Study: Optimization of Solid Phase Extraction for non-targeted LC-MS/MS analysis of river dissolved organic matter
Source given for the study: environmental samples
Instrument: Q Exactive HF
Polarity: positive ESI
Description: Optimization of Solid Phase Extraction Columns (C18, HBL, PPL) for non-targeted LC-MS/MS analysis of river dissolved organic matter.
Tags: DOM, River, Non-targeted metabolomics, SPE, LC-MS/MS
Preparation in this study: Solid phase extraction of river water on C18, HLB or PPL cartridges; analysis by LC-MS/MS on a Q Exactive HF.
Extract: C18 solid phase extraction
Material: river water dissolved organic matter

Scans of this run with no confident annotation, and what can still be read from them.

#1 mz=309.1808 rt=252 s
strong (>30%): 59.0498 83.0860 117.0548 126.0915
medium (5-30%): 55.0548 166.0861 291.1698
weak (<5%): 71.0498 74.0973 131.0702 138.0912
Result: Neutral losses: H2O to 291.1698. By mass alone: 126.0915 C7H12NO+, 117.0548 C5H9O3+, 83.0860 C6H11+.

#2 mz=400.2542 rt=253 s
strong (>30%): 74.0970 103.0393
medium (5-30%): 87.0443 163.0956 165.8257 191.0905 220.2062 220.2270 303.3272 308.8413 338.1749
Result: Tentative composition C17H38NO9+. Likely class: Carboxylic acids and derivatives.
Peak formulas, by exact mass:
- 220.2062: C15H26N+ (C2H12O9 lost)
- 103.0393: C4H7O3+
- 87.0443: C4H7O2+

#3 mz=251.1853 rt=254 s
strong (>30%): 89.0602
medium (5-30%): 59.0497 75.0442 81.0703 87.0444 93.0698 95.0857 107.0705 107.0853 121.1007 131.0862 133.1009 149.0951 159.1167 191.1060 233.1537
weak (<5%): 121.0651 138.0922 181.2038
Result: C12H27O5+; most likely C12H26O5 as [M+H]+. No structure assigned.
Peak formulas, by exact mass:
- 133.1009: C10H13+ (C2H14O5 lost)
- 131.0862: C10H11+ (C2H16O5 lost)
- 121.1007: C9H13+ (C3H14O5 lost)
- 121.0651: C8H9O+ (C4H18O4 lost)
- 107.0853: C8H11+ (C4H16O5 lost)
- 107.0705: C4H11O3+ (C8H16O2 lost)
- 95.0857: C7H11+ (C5H16O5 lost)
- 93.0698: C7H9+ (C5H18O5 lost)
- 89.0602: C4H9O2+ (C8H18O3 lost)
- 87.0444: C4H7O2+ (C8H20O3 lost)
- 81.0703: C6H9+ (C6H18O5 lost)
- 75.0442: C3H7O2+ (C9H20O3 lost)
- 59.0497: C3H7O+ (C9H20O4 lost)

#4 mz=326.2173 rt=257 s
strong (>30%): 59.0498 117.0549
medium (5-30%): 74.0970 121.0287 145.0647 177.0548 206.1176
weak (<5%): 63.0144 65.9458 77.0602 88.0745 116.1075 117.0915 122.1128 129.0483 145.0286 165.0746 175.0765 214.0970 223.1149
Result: C14H32NO7+; most likely C14H28O7 as [M+NH4]+. No structure assigned.
Peak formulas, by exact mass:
- 175.0765: C11H11O2+ (C3H21NO5 lost)
- 145.0647: C10H9O+ (C4H23NO6 lost)
- 121.0287: C7H5O2+
- 117.0549: C5H9O3+
- 59.0498: C3H7O+

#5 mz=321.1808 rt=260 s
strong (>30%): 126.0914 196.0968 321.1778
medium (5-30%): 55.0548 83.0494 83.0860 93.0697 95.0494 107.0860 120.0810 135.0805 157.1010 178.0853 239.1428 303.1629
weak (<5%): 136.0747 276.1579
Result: Tentative composition C17H25N2O4+.
Peak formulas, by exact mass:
- 321.1778: C17H25N2O4+ (precursor)
- 196.0968: C10H14NO3+ (C7H11NO lost)
- 157.1010: C12H13+ (C5H12N2O4 lost)
- 135.0805: C9H11O+ (C8H14N2O3 lost)
- 126.0914: C7H12NO+ (C10H13NO3 lost)
- 120.0810: C8H10N+
- 107.0860: C8H11+
- 95.0494: C6H7O+
- 93.0697: C7H9+
- 83.0860: C6H11+
- 83.0494: C5H7O+
- 55.0548: C4H7+

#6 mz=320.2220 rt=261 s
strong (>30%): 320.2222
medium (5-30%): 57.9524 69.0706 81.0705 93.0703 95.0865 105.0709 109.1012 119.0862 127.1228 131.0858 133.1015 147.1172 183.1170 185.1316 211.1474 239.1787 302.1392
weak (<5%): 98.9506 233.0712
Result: Tentative composition C19H30NO3+.
Peak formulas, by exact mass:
- 320.2222: C19H30NO3+ (precursor)
- 211.1474: C16H19+ (C3H11NO3 lost)
- 147.1172: C11H15+ (C8H15NO3 lost)
- 133.1015: C10H13+ (C9H17NO3 lost)
- 131.0858: C10H11+ (C9H19NO3 lost)
- 119.0862: C9H11+
- 109.1012: C8H13+
- 105.0709: C8H9+
- 95.0865: C7H11+
- 93.0703: C7H9+
- 81.0705: C6H9+
- 69.0706: C5H9+

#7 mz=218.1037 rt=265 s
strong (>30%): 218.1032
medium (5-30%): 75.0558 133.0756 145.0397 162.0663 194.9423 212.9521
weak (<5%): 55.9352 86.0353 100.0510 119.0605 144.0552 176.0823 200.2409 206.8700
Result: C10H12N5O+; most likely C10H11N5O as [M+H]+. No structure assigned.
Peak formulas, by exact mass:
- 218.1032: C10H12N5O+ (precursor)
- 176.0823: C9H10N3O+ (CH2N2 lost)
- 162.0663: C8H8N3O+ (C2H4N2 lost)
- 145.0397: C8H5N2O+ (C2H7N3 lost)
- 144.0552: C8H6N3+ (C2H6N2O lost)
- 133.0756: C8H9N2+ (C2H3N3O lost)
- 119.0605: C7H7N2+ (C3H5N3O lost)
- 100.0510: C3H6N3O+ (C7H6N2 lost)
- 75.0558: C2H7N2O+ (C8H5N3 lost)

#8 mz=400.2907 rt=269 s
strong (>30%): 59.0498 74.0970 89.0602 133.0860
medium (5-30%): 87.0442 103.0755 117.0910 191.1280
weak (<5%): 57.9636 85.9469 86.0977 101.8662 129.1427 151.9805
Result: Tentative composition C18H42NO8+.
Peak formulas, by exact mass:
- 191.1280: C9H19O4+
- 133.0860: C6H13O3+
- 117.0910: C6H13O2+
- 103.0755: C5H11O2+
- 89.0602: C4H9O2+
- 87.0442: C4H7O2+
- 59.0498: C3H7O+

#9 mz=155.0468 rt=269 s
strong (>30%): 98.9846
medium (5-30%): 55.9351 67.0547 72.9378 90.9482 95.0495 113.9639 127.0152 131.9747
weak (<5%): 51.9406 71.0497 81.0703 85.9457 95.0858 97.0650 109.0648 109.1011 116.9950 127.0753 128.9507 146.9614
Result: [M+H]+ of C4H11O4P, probably Diethyl hydrogen phosphate, CCOP(=O)(O)OCC. Likely class: Organic phosphoric acids and derivatives.
Peak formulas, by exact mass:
- 127.0152: C2H8O4P+ (C2H4 lost)
- 98.9846: H4O4P+ (C4H8 lost)
Candidates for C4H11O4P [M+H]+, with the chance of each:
- Diethyl hydrogen phosphate, CCOP(=O)(O)OCC (0.88)
- something else (0.12)

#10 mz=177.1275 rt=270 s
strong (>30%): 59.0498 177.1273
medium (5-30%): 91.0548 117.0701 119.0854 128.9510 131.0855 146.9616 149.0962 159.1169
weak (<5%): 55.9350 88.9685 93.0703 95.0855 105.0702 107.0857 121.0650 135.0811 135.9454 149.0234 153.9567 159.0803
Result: C12H17O+; most likely C12H16O as [M+H]+. No structure assigned.
Peak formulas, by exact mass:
- 177.1273: C12H17O+ (precursor)
- 159.1169: C12H15+ (H2O lost)
- 149.0962: C10H13O+ (C2H4 lost)
- 131.0855: C10H11+ (C2H6O lost)
- 121.0650: C8H9O+ (C4H8 lost)
- 119.0854: C9H11+ (C3H6O lost)
- 117.0701: C9H9+ (C3H8O lost)
- 107.0857: C8H11+ (C4H6O lost)
- 93.0703: C7H9+ (C5H8O lost)
- 91.0548: C7H7+ (C5H10O lost)
- 59.0498: C3H7O+ (C9H10 lost)

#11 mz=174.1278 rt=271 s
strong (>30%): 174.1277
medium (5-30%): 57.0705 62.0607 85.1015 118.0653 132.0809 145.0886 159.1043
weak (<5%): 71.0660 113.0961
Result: C12H16N+; most likely C12H15N as [M+H]+. No structure assigned.
Peak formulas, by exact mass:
- 174.1277: C12H16N+ (precursor)
- 159.1043: C11H13N+•
- 145.0886: C10H11N+•
- 132.0809: C9H10N+ (C3H6 lost)
- 118.0653: C8H8N+ (C4H8 lost)
- 85.1015: C6H13+ (C6H3N lost)
- 57.0705: C4H9+ (C8H7N lost)
Candidates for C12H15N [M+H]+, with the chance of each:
- 2,2,4-Trimethyl-1,2-dihydroquinoline, CC1=CC(C)(C)Nc2ccccc21 (0.49)
- CC1Cc2cccc3c2N1C(C)C3 (0.04)
- something else (0.47)

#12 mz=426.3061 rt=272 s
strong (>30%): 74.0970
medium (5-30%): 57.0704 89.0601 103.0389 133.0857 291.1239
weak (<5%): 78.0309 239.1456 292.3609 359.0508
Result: Tentative composition C20H44NO8+. Another ion of the same compound would help confirm this.
Peak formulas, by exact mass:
- 133.0857: C6H13O3+
- 103.0389: C4H7O3+
- 89.0601: C4H9O2+
- 74.0970: C4H12N+
- 57.0704: C4H9+

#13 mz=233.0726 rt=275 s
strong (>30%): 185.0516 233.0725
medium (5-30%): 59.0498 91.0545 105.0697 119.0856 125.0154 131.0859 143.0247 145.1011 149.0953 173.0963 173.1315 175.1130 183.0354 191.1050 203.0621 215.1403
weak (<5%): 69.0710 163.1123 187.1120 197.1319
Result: Tentatively (Diphenylphosphoryl)methanol, O=P(CO)(c1ccccc1)c1ccccc1 (C13H13O2P, [M+H]+).

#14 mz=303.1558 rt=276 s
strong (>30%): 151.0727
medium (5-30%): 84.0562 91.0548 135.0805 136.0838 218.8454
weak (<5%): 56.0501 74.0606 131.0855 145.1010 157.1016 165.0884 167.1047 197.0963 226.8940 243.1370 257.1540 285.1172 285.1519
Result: Candidate ion formulas, none certain: C14H19N6O2+ (64% of fragment height). By mass alone: 135.0805 C9H11O+, 91.0548 C7H7+, 84.0562 C3H6N3+.

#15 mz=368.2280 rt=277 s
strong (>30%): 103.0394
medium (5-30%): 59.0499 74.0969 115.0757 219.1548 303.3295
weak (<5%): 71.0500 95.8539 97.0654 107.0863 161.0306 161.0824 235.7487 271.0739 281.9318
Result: C16H34NO8+; most likely C16H30O8 as [M+NH4]+. No structure assigned.
Peak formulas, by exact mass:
- 115.0757: C6H11O2+
- 107.0863: C8H11+
- 103.0394: C4H7O3+
- 97.0654: C6H9O+
- 71.0500: C4H7O+
- 59.0499: C3H7O+

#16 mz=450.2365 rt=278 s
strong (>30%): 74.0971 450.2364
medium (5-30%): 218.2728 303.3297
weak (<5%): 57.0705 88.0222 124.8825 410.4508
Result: Composition C24H33N3NaO4+; not identified further. Another ion of the same compound would help confirm this.

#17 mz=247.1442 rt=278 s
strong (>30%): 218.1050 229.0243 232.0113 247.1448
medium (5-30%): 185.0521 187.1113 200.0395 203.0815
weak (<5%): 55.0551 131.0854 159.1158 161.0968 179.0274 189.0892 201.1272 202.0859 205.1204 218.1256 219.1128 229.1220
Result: Tentative composition C14H19N2O2+.
Peak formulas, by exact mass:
- 247.1448: C14H19N2O2+ (precursor)
- 219.1128: C12H15N2O2+ (C2H4 lost)
- 218.1050: C12H14N2O2+•
- 203.0815: C11H11N2O2+ (C3H8 lost)
- 187.1113: C13H15O+ (CH4N2O lost)

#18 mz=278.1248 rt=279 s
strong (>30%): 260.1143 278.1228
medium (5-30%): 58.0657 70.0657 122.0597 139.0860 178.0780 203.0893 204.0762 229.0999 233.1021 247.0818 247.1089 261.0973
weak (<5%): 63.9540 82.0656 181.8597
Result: Neutral losses: H2O to 260.1143, CH5N to 247.0818. By mass alone: 122.0597 C7H8NO+, 58.0657 C3H8N+.

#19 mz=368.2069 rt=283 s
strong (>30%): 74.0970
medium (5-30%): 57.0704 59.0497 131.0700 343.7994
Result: Tentative composition C19H30NO6+.
Peak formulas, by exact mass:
- 131.0700: C6H11O3+
- 74.0970: C4H12N+
- 59.0497: C3H7O+
- 57.0704: C4H9+

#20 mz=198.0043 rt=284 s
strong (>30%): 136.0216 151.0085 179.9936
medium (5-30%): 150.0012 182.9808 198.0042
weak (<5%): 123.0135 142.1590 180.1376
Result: C8H8NOS2+; most likely C8H7NOS2 as [M+H]+. No structure assigned. Likely class: Benzothiazoles.
Peak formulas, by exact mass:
- 198.0042: C8H8NOS2+ (precursor)
- 182.9808: C7H5NOS2+•
- 179.9936: C8H6NS2+ (H2O lost)
- 151.0085: C7H5NOS+•
- 150.0012: C7H4NOS+ (CH4S lost)
- 136.0216: C7H6NS+ (CH2OS lost)
Candidates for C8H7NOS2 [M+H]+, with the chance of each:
- 2-methylsulfinyl-1,3-benzothiazole, CS(=O)c1nc2ccccc2s1 (in silico) (0.21)
- something else (0.79)

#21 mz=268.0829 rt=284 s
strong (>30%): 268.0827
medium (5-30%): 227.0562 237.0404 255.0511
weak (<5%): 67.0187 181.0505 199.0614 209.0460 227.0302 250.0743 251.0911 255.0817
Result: Tentative composition C13H10N5O2+.
Peak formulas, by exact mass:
- 268.0827: C13H10N5O2+ (precursor)
- 227.0562: C11H7N4O2+ (C2H3N lost)
- 199.0614: C10H7N4O+ (C3H3NO lost)

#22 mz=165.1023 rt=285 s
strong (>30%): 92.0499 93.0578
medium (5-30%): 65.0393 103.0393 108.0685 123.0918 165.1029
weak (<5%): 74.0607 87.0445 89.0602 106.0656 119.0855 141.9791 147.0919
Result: Likely N-methyl-N'-phenylacetohydrazide, CC(=O)N(C)Nc1ccccc1 or a close isomer (C9H12N2O, [M+H]+). Likely class: Benzene and substituted derivatives.
Peak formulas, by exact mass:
- 165.1029: C9H13N2O+ (precursor)
- 123.0918: C7H11N2+ (C2H2O lost)
- 108.0685: C6H8N2+•
- 93.0578: C6H7N+•
- 92.0499: C6H6N+ (C3H7NO lost)
- 74.0607: C3H8NO+ (C6H5N lost)
- 65.0393: C5H5+ (C4H8N2O lost)
Candidates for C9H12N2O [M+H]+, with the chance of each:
- N-methyl-N'-phenylacetohydrazide, CC(=O)N(C)Nc1ccccc1 (0.42)
- something else (0.58)
